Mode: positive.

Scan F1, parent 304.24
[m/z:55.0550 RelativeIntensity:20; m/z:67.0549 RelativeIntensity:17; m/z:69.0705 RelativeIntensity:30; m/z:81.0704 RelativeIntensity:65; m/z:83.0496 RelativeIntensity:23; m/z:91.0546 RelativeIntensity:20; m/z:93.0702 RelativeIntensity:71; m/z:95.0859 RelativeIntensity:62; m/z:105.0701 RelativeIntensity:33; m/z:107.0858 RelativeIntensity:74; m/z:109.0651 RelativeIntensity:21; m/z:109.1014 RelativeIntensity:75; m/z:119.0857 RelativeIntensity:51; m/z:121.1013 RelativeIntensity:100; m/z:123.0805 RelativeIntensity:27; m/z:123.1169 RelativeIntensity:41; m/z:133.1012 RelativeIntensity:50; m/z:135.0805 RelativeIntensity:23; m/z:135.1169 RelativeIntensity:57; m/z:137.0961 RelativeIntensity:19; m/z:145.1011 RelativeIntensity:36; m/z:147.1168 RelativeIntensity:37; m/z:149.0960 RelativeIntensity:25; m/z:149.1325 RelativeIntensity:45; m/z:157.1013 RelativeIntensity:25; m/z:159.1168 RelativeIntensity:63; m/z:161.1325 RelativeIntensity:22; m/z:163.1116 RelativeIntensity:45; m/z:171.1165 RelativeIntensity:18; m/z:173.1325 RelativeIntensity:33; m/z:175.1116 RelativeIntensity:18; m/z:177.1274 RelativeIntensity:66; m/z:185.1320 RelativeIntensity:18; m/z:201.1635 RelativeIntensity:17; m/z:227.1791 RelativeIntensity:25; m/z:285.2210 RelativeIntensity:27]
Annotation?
Small ions: 173.1325 C13H17+, 171.1165 C13H15+, 157.1013 C12H13+, 135.0805 C9H11O+, 123.0805 C8H11O+, 119.0857 C9H11+, 109.1014 C8H13+, 109.0651 C7H9O+, 107.0858 C8H11+, 105.0701 C8H9+, 95.0859 C7H11+, 93.0702 C7H9+, 91.0546 C7H7+, 83.0496 C5H7O+, 81.0704 C6H9+, 69.0705 C5H9+, 67.0549 C5H7+, 55.0550 C4H7+. RT 262 s.

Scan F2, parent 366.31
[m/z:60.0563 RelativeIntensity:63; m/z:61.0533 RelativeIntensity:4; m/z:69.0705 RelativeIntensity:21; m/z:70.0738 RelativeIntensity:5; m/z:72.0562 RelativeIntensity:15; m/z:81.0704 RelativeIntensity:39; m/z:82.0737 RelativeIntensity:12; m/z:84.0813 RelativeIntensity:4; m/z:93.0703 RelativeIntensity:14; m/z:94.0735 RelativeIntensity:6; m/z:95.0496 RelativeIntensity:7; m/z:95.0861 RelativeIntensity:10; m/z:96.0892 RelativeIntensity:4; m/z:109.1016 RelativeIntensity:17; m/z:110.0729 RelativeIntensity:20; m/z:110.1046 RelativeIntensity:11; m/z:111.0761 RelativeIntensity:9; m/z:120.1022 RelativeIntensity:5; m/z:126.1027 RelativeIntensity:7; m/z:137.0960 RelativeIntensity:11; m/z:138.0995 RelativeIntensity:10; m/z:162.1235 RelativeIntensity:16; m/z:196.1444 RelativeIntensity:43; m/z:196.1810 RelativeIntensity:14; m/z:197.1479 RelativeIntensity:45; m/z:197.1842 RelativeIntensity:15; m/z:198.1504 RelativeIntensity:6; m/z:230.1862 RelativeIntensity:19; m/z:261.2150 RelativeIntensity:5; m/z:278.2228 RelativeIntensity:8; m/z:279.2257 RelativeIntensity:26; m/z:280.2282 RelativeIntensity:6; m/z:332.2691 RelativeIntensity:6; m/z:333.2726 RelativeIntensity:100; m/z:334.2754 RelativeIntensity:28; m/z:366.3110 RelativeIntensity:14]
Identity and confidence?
Small ions: 162.1235 C6H16N3O2+, 126.1027 C6H12N3+, 109.1016 C8H13+, 95.0861 C7H11+, 95.0496 C6H7O+, 93.0703 C7H9+, 81.0704 C6H9+, 69.0705 C5H9+. RT 262 s.

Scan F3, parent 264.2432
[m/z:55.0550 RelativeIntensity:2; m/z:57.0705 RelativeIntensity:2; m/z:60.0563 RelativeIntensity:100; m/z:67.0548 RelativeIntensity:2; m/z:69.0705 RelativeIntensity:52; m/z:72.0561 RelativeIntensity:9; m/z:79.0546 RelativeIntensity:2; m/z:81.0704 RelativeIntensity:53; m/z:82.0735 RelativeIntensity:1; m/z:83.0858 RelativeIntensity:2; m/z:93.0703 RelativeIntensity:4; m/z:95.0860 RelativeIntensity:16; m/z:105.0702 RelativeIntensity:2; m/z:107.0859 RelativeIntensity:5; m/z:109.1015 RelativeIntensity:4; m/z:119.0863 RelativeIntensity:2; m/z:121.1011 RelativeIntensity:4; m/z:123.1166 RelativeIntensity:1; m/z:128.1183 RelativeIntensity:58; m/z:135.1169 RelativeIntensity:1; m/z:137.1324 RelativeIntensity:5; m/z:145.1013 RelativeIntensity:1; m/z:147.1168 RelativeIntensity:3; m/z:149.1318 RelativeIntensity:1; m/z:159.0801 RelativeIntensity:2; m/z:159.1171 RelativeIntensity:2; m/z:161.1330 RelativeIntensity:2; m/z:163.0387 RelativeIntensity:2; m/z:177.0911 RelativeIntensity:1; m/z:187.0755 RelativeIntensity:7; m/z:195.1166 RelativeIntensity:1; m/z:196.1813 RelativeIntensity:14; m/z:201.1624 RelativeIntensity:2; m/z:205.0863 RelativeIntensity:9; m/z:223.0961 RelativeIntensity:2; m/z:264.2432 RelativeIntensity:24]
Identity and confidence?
Small ions: 137.1324 C10H17+, 128.1183 C6H14N3+, 95.0860 C7H11+, 81.0704 C6H9+, 69.0705 C5H9+. RT 263 s.

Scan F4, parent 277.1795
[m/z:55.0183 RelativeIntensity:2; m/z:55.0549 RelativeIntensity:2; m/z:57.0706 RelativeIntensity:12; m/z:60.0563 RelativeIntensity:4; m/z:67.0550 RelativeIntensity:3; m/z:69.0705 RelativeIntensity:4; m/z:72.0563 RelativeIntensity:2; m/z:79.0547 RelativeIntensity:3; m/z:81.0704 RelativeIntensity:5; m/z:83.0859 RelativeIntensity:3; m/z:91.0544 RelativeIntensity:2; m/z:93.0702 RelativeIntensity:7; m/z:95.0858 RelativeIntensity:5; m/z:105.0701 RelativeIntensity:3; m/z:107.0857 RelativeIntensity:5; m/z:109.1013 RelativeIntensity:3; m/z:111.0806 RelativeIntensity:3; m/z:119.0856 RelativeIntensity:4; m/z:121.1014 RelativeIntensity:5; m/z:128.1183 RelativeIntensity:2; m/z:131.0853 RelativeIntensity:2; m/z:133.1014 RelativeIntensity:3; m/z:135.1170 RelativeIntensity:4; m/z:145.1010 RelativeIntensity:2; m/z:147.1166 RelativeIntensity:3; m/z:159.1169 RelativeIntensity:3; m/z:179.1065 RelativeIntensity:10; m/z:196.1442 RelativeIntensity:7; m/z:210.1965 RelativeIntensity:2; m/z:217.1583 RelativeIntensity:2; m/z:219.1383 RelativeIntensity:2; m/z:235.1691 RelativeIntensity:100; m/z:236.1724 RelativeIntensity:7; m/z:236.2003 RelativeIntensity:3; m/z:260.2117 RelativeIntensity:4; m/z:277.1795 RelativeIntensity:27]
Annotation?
Small ions: 95.0858 C7H11+, 93.0702 C7H9+, 81.0704 C6H9+, 57.0706 C4H9+. RT 263 s.

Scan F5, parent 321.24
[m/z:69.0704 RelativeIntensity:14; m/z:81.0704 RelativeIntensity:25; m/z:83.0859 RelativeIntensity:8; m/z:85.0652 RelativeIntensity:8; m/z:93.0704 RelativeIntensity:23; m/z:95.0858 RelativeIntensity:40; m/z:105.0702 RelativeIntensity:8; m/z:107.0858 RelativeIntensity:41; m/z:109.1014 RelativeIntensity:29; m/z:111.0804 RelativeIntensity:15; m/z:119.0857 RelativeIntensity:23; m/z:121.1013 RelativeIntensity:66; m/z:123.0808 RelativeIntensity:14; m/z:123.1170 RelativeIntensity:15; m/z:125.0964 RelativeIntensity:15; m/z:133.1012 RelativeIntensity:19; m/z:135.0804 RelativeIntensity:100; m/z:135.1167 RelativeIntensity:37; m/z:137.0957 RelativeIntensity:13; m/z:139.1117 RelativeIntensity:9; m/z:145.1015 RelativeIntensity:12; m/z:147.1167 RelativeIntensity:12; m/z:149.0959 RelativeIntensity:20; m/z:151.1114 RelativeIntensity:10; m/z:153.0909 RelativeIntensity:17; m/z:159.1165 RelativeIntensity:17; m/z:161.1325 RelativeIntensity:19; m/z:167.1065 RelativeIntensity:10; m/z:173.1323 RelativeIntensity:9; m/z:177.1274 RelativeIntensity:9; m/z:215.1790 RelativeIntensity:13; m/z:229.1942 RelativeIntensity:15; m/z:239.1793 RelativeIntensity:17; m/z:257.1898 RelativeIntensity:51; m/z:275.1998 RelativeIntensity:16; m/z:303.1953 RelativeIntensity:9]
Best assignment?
Small ions: 125.0964 C8H13O+, 119.0857 C9H11+, 111.0804 C7H11O+, 109.1014 C8H13+, 107.0858 C8H11+, 105.0702 C8H9+, 95.0858 C7H11+, 93.0704 C7H9+, 85.0652 C5H9O+, 83.0859 C6H11+, 81.0704 C6H9+, 69.0704 C5H9+. RT 263 s.

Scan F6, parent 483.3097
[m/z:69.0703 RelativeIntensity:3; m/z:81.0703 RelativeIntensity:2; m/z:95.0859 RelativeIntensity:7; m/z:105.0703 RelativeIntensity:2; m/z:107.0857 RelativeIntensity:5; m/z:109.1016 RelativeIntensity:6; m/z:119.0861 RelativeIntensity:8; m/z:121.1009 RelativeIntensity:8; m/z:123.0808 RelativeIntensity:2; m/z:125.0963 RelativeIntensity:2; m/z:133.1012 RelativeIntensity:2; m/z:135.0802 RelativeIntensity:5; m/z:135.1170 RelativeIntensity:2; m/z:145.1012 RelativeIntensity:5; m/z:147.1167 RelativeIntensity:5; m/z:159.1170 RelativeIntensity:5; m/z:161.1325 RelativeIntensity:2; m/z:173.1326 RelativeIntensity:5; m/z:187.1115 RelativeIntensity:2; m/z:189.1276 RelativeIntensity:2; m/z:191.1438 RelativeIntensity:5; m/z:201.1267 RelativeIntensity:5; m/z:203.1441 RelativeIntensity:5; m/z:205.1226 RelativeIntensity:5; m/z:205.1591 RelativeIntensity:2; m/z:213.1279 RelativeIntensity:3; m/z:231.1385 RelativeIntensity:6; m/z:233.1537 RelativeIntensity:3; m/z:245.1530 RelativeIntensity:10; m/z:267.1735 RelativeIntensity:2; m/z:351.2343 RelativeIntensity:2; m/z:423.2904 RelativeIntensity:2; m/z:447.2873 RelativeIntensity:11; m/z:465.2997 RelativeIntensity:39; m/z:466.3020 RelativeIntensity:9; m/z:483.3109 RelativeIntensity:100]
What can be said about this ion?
Small ions: 173.1326 C13H17+, 125.0963 C8H13O+, 123.0808 C8H11O+, 119.0861 C9H11+, 109.1016 C8H13+, 107.0857 C8H11+, 105.0703 C8H9+, 95.0859 C7H11+, 81.0703 C6H9+, 69.0703 C5H9+. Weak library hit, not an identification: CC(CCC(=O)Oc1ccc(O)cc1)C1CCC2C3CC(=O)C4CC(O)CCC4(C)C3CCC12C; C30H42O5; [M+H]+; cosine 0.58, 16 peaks. RT 264 s.

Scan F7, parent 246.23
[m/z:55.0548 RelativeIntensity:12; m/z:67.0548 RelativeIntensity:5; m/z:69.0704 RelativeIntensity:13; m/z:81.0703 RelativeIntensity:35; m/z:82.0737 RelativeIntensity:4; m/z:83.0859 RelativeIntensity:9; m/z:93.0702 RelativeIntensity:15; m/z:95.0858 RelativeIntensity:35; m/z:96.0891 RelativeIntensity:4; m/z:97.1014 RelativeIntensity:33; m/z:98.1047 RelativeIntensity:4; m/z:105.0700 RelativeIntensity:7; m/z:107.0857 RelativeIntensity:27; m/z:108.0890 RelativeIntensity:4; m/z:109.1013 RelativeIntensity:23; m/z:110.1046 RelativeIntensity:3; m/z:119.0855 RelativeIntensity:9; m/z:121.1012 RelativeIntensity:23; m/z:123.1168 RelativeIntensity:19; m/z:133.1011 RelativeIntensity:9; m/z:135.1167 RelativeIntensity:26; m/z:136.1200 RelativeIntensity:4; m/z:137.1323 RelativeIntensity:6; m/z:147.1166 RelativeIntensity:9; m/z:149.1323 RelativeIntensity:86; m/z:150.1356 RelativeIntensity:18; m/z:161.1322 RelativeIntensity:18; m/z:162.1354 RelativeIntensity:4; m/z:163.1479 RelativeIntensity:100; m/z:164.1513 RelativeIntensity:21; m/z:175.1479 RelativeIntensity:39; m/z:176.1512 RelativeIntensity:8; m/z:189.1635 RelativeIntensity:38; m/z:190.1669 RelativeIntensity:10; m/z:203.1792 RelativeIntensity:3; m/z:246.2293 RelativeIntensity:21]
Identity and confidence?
Ion formula C18H29+; adduct and structure open. What was isolated is the M+1 isotope of that ion. RT 264 s.

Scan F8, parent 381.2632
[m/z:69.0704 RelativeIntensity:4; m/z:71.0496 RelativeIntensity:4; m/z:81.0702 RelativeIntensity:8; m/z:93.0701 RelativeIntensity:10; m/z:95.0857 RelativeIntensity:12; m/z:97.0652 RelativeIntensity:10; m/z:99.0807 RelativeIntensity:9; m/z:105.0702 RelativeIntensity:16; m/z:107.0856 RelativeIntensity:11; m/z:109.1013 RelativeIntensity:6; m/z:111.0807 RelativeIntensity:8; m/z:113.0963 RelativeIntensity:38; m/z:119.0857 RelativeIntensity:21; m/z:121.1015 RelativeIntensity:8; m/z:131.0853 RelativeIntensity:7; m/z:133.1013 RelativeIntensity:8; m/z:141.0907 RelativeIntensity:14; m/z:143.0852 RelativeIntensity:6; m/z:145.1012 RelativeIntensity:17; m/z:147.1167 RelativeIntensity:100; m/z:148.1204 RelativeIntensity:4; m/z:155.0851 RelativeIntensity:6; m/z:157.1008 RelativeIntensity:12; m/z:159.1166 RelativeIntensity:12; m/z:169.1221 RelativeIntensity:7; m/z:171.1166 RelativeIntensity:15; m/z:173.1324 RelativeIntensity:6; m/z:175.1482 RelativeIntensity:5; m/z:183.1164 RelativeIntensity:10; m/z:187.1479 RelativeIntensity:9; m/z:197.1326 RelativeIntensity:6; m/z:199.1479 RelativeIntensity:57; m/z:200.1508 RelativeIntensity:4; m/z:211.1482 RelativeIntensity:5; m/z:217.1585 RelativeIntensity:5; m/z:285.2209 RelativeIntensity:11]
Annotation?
Small ions: 173.1324 C13H17+, 171.1166 C13H15+, 143.0852 C11H11+, 131.0853 C10H11+, 119.0857 C9H11+, 113.0963 C7H13O+, 111.0807 C7H11O+, 109.1013 C8H13+, 107.0856 C8H11+, 105.0702 C8H9+, 99.0807 C6H11O+, 97.0652 C6H9O+, 95.0857 C7H11+, 93.0701 C7H9+, 81.0702 C6H9+. RT 264 s.

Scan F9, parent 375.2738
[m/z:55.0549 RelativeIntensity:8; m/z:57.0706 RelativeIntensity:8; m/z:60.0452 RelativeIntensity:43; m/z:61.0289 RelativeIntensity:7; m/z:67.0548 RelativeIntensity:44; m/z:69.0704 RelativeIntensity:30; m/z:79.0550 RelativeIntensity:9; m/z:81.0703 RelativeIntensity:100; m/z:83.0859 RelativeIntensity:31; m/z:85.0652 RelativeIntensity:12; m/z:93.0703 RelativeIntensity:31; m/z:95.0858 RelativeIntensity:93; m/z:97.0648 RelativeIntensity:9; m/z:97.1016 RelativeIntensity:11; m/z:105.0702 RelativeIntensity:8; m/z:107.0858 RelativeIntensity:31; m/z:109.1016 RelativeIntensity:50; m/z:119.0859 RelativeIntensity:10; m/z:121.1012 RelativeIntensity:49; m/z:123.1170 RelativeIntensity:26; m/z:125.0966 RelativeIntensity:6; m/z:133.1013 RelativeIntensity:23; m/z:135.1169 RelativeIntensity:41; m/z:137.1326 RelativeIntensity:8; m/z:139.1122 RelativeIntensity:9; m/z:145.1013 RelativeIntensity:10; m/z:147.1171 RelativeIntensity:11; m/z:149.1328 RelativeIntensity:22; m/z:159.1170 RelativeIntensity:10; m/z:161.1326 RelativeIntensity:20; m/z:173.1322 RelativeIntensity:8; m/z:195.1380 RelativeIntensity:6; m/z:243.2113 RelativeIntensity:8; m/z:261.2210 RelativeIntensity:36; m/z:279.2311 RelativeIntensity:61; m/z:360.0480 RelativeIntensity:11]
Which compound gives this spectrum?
Small ions: 173.1322 C13H17+, 139.1122 C9H15O+, 137.1326 C10H17+, 125.0966 C8H13O+, 119.0859 C9H11+, 109.1016 C8H13+, 107.0858 C8H11+, 105.0702 C8H9+, 97.1016 C7H13+, 97.0648 C6H9O+, 95.0858 C7H11+, 93.0703 C7H9+, 85.0652 C5H9O+, 83.0859 C6H11+, 81.0703 C6H9+, 79.0550 C6H7+, 69.0704 C5H9+, 67.0548 C5H7+, 61.0289 C2H5O2+, 60.0452 C2H6NO+, 57.0706 C4H9+, 55.0549 C4H7+. RT 265 s.

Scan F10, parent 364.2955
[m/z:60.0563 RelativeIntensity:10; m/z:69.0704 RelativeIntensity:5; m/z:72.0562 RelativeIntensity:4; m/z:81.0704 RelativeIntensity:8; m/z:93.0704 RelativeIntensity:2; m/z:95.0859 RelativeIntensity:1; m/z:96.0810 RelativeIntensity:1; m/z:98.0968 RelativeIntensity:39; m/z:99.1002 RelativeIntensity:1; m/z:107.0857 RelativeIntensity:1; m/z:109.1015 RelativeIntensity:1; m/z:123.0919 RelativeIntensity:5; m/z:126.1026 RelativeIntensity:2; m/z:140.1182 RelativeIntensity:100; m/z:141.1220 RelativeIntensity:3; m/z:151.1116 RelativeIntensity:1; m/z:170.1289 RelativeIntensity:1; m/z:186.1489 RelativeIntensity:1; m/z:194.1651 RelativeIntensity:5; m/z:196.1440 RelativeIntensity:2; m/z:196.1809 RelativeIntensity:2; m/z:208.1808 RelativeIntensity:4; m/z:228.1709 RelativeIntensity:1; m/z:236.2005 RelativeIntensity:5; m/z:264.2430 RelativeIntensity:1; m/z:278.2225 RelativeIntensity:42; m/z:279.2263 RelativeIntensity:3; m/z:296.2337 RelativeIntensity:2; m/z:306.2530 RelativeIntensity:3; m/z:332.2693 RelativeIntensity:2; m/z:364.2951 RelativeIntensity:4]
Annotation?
Small ions: 140.1182 C7H14N3+, 123.0919 C7H11N2+, 98.0968 C6H12N+, 81.0704 C6H9+, 69.0704 C5H9+. RT 265 s.

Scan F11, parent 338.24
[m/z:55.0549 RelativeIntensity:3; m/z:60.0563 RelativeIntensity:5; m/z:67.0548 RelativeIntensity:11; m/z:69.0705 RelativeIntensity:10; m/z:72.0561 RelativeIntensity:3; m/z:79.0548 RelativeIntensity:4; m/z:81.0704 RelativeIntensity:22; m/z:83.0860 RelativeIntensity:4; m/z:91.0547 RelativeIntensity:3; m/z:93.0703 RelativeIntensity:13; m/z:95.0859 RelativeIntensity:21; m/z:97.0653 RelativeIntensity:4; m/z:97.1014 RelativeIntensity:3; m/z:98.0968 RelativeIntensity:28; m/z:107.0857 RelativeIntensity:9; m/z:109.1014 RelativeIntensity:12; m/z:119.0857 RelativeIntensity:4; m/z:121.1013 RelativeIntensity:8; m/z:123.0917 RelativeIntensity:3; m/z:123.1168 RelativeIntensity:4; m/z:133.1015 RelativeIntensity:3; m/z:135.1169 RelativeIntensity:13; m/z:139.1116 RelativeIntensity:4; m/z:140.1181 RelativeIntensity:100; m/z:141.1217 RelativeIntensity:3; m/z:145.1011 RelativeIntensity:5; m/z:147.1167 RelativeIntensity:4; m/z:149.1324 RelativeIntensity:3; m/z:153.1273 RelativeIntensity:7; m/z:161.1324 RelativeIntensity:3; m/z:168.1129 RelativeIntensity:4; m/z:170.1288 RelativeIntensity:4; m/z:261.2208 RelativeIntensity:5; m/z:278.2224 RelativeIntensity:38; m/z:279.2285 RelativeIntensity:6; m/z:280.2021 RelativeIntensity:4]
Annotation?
Best ion formula, uncertain: C20H33O4+. What was isolated is the M+1 isotope of that ion. RT 266 s.

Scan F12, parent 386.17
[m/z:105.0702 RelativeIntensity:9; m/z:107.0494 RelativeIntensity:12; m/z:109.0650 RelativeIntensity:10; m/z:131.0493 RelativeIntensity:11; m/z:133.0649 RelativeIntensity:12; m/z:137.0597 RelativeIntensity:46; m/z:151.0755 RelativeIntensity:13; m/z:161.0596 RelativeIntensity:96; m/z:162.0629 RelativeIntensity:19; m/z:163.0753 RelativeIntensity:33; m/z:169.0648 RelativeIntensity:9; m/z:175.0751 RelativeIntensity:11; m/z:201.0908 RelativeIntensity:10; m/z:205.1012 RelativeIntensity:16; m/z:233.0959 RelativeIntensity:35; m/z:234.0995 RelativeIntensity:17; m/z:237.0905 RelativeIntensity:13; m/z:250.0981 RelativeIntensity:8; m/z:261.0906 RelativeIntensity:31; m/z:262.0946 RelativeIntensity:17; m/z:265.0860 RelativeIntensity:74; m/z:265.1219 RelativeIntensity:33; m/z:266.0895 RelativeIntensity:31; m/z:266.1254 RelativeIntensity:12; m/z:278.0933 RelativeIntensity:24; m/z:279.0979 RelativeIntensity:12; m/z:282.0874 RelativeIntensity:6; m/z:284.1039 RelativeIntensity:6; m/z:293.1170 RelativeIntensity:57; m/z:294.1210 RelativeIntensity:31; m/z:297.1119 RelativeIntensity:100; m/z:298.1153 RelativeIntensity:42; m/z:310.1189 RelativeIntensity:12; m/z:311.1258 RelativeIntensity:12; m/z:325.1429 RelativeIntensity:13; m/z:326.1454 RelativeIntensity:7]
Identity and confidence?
Likely metal adduct ion. RT 266 s.

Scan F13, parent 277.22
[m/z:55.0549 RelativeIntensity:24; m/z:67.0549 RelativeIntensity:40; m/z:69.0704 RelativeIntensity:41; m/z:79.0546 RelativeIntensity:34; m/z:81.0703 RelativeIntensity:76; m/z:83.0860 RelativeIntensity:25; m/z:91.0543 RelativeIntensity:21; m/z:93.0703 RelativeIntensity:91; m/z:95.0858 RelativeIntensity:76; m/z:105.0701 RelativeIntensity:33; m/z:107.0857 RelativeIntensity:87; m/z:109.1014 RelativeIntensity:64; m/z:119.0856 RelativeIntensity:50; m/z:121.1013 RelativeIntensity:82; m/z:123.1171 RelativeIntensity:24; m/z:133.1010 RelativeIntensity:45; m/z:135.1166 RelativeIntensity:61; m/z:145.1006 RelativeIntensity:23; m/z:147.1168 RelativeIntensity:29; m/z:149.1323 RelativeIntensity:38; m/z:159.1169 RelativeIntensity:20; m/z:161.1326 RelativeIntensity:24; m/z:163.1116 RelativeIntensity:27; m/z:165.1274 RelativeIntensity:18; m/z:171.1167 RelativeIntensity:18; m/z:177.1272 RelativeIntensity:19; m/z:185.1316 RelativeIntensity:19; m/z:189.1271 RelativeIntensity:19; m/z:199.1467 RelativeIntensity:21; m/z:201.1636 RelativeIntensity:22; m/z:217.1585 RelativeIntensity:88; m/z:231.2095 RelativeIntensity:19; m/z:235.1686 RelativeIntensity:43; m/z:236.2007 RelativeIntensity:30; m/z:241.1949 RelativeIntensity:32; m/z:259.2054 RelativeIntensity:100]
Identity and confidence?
Small ions: 69.0704 C5H9+, 67.0549 C5H7+, 55.0549 C4H7+. RT 267 s.

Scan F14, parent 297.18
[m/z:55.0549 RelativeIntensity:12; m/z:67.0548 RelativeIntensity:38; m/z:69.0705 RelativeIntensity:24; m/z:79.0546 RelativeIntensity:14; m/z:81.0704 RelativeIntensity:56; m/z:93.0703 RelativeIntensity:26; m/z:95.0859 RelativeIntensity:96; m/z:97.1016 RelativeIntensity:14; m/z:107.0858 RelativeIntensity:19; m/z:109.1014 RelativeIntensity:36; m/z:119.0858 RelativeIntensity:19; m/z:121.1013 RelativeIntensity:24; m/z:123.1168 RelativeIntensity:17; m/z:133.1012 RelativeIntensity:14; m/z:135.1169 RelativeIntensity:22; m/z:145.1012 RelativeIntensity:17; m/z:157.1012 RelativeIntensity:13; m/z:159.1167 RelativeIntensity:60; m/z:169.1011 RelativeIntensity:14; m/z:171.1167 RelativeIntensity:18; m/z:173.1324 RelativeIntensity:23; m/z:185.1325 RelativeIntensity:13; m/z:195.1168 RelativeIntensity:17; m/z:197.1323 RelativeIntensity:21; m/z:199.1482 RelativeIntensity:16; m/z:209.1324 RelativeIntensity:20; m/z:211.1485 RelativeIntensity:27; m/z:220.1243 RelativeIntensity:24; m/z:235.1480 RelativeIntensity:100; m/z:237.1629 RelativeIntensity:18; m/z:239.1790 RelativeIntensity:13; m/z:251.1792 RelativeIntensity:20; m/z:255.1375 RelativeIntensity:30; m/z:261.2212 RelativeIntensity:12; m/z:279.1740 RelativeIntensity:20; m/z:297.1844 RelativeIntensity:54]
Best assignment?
Small ions: 119.0858 C9H11+, 109.1014 C8H13+, 107.0858 C8H11+, 97.1016 C7H13+, 95.0859 C7H11+, 93.0703 C7H9+, 81.0704 C6H9+, 79.0546 C6H7+, 69.0705 C5H9+, 67.0548 C5H7+, 55.0549 C4H7+. RT 268 s.

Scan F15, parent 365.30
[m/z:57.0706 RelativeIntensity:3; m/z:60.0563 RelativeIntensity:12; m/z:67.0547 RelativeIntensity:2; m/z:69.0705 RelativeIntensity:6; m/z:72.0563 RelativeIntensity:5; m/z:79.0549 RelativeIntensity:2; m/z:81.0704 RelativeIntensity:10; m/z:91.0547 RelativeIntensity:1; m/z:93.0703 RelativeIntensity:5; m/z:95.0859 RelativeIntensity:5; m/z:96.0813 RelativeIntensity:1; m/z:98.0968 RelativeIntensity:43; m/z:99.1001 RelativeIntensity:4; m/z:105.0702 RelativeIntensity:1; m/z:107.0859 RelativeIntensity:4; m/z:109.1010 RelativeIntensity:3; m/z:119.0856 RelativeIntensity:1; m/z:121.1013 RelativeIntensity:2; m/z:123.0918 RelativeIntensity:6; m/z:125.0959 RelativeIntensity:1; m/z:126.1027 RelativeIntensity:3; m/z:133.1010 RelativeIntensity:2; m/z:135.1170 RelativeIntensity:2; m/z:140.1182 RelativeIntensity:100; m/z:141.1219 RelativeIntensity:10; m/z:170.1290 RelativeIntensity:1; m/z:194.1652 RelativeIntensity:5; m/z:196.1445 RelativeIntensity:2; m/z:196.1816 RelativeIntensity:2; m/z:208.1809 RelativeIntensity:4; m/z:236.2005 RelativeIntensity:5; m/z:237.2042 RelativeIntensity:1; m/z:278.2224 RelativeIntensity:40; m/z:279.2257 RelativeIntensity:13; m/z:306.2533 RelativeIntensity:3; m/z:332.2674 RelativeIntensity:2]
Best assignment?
Small ions: 140.1182 C7H14N3+, 123.0918 C7H11N2+, 98.0968 C6H12N+, 81.0704 C6H9+, 69.0705 C5H9+. RT 268 s.

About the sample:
Organism: Euphorbiaceae
Mass spectrometer: Q-Exactive Plus
Preparation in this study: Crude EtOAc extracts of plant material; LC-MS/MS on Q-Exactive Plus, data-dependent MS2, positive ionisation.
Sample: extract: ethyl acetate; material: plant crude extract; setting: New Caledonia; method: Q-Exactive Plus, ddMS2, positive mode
Project: New Caledonian Euphorbiaceae part2
Repository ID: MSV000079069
